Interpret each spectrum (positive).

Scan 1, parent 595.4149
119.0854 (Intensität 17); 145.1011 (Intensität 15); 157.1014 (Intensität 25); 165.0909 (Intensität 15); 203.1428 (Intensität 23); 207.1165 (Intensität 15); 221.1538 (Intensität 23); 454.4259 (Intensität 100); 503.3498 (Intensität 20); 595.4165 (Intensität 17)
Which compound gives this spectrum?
Fragments with one fitting formula: 157.1014 C12H13+, 145.1011 C11H13+, 119.0854 C9H11+. Candidate ion formulas, none certain: C29H59N2O10+ (95% of fragment height). Observed at 5.6 min.

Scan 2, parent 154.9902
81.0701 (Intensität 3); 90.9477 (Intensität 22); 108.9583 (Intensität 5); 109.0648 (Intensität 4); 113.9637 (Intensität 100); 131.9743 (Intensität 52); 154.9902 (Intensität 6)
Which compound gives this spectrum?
Reads as inorganic or metal-containing ion. Observed at 5.6 min.

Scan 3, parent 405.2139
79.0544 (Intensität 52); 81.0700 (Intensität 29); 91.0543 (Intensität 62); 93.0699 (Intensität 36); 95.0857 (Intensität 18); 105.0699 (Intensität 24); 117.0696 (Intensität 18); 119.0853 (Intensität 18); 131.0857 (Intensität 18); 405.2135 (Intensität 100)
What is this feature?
Fragments with one fitting formula: 131.0857 C10H11+, 119.0853 C9H11+, 117.0696 C9H9+, 105.0699 C8H9+, 95.0857 C7H11+, 93.0699 C7H9+, 91.0543 C7H7+, 81.0700 C6H9+, 79.0544 C6H7+. Observed at 5.6 min.

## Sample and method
MS platform: Q Exactive
Method: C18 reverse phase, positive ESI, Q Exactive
Run type: blank
Dataset: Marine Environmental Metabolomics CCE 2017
